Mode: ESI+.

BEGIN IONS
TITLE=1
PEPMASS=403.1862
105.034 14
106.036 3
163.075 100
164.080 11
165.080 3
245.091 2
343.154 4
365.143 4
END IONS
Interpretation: Tentative composition C21H27N2O6+. Confidence 0.66. Elutes at 380 s.
Assigned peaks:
- 343.154: C20H23O5+ (CH4N2O lost)
- 163.075: C10H11O2+
- 105.034: C7H5O+

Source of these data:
Source: Homo sapiens
Acquired on: maXis (Bruker Daltonics maXis series)
Preparation in this study: Stool swab extraction in 96-well plates; C18 reversed-phase LC-MS/MS, positive mode, maXis QTOF.
Material: human stool
Title: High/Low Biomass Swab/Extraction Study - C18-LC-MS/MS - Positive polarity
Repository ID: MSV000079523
